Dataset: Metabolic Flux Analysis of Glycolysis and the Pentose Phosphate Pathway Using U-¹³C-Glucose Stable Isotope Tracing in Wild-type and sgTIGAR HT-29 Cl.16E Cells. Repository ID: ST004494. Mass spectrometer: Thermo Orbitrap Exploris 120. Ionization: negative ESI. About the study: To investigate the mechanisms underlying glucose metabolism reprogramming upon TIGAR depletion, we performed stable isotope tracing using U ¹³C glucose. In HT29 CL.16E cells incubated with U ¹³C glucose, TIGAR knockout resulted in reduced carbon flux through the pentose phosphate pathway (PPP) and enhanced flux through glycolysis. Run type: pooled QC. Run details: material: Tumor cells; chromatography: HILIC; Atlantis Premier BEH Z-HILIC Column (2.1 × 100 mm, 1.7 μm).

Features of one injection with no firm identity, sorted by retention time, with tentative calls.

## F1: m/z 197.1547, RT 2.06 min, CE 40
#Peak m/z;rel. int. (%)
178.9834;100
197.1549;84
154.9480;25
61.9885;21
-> Ion formula probably C12H21O2-. Much of the strong signal is not assigned to this ion. The spectrum may be mixed.

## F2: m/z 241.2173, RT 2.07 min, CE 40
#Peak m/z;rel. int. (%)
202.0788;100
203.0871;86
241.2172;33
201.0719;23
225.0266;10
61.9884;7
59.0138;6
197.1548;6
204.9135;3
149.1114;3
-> Composition C15H29O2-; not identified further. Much of the strong signal is not assigned to this ion. The spectrum may be mixed.

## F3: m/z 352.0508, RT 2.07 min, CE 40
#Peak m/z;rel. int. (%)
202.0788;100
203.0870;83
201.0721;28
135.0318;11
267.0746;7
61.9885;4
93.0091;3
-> Formula candidates: C17H16Cl2NO3- (score 0.10, explains 62%). Small ions: 135.0318 C5H3N4O-.

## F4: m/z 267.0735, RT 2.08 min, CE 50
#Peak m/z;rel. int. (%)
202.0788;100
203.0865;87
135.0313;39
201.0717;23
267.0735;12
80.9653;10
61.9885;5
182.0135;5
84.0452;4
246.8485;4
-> Precursor loses C5H8O4 to 135.0313. Small ions: 135.0313 C5H3N4O-.

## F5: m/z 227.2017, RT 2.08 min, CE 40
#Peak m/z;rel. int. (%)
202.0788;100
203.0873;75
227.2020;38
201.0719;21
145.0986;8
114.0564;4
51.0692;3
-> Composition C14H27O2-; not identified further. Much of the strong signal is not assigned to this ion.

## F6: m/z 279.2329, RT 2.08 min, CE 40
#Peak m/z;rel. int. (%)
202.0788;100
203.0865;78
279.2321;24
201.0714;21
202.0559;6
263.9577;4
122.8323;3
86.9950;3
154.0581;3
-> Ion formula probably C18H31O2-. Much of the strong signal is not assigned to this ion.

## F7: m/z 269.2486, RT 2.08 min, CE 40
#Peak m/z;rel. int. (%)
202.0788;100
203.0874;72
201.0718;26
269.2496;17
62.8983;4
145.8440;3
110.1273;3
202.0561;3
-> Ion formula probably C17H33O2-. Much of the strong signal is not assigned to this ion. The spectrum may be mixed.

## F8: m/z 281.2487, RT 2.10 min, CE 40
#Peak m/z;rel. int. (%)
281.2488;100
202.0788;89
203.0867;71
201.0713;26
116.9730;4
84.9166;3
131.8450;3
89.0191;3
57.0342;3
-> Composition C18H33O2-; not identified further. Much of the strong signal is not assigned to this ion.

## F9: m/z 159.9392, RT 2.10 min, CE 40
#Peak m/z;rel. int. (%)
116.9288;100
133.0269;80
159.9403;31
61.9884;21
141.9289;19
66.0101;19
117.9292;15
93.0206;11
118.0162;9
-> Likely inorganic or metal-containing ion.

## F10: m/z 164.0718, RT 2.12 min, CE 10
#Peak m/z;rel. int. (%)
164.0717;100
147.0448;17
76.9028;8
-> [M-H]- of C9H11NO2, probably Phenylalanine, NC(Cc1ccccc1)C(=O)O. This scan alone may not settle the call.
Ranked candidates for C9H11NO2 [M-H]-: Phenylalanine, NC(Cc1ccccc1)C(=O)O 0.81; none of these 0.19
Peak assignments: 147.0448 = C9H7O2-; 164.0717 = precursor

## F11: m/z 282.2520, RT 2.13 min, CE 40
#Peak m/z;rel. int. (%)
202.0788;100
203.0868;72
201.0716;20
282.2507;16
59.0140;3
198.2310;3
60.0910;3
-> Composition C18H33O2-; not identified further. The selected precursor is its M+1 isotope peak.

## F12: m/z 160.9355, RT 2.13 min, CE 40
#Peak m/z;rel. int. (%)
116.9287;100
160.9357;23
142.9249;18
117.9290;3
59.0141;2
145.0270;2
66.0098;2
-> Likely inorganic or metal-containing ion.

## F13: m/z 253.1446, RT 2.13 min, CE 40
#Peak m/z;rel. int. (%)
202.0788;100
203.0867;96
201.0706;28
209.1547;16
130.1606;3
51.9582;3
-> Composition C14H21O4-; not identified further. This scan alone may not settle the call. Much of the strong signal is not assigned to this ion. The spectrum may be mixed.

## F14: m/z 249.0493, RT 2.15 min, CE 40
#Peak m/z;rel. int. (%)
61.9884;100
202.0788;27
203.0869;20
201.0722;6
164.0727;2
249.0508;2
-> Formula candidates: C4H14N2O8P- (score 0.15, explains 40%).

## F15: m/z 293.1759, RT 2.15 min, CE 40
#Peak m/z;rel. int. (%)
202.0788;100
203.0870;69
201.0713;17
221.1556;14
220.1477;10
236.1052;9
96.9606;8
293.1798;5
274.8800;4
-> Ion formula probably C17H25O4-. Much of the strong signal is not assigned to this ion.

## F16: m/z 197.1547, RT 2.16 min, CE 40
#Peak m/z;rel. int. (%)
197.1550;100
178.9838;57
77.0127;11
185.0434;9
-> Composition C12H21O2-; not identified further.

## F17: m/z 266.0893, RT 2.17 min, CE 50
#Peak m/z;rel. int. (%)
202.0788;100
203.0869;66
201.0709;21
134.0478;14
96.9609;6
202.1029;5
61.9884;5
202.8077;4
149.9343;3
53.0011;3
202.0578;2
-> Ion formula probably C10H12N5O4-. Much of the strong signal is not assigned to this ion.

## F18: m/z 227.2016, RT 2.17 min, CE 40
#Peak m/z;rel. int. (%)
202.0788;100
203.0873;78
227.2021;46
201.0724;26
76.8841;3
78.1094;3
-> Composition C14H27O2-; not identified further. Much of the strong signal is not assigned to this ion.

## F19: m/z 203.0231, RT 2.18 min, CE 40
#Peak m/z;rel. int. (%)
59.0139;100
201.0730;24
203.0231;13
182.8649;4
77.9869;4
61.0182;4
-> Formula candidates: C4H11O7S- (score 0.17, explains 47%). Small ions: 59.0139 C2H3O2-. The spectrum may be mixed.

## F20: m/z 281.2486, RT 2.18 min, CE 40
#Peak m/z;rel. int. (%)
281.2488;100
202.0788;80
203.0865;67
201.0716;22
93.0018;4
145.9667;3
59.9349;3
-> Composition C18H33O2-; not identified further. Much of the strong signal is not assigned to this ion.

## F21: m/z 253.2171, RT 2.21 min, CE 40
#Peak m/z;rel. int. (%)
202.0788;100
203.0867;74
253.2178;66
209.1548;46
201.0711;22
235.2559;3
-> Likely formula C16H30O2 ([M-H]-, ion C16H29O2-). Much of the strong signal is not assigned to this ion. The spectrum may be mixed.

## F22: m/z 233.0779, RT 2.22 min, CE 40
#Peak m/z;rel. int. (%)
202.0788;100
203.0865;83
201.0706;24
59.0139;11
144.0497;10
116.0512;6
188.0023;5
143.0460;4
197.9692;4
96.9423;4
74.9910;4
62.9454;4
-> Composition C8H13N2O6-; not identified further. This scan alone may not settle the call. Much of the strong signal is not assigned to this ion.

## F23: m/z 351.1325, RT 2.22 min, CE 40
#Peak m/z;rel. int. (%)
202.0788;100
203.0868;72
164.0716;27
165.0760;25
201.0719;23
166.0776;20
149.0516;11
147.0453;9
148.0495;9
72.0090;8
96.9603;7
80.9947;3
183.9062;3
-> Formula candidates: C18H18F3N2O2- (score 0.35, explains 61%). Small ions: 72.0090 C2H2NO2-.

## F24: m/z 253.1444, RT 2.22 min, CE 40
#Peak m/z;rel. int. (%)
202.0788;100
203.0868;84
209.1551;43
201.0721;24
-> Composition C14H21O4-; not identified further. This scan alone may not settle the call. Much of the strong signal is not assigned to this ion.

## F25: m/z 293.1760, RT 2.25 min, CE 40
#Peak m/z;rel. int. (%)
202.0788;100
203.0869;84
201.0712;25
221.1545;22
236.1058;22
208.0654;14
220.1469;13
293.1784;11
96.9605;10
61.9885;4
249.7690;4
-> Ion formula probably C17H25O4-. Much of the strong signal is not assigned to this ion.

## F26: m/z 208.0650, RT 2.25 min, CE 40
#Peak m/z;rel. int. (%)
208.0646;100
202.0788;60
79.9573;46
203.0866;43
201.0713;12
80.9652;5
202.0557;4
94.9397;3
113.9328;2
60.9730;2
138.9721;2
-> Composition C7H14NO4S-; not identified further.

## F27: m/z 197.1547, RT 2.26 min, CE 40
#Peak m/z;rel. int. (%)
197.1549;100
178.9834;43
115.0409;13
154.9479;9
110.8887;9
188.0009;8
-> Composition C12H21O2-; not identified further.

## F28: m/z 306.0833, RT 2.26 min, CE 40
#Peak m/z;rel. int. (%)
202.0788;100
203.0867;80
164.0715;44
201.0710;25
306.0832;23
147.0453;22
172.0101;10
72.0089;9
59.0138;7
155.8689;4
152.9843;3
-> Small ions: 72.0089 C2H2NO2-, 59.0138 C2H3O2-.

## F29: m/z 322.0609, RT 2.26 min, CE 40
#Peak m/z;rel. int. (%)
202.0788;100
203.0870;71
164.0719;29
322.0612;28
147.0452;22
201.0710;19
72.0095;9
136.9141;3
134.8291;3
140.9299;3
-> Formula candidates: C17H12ClF3N- (score 0.24, explains 45%). Small ions: 72.0095 C2H2NO2-.
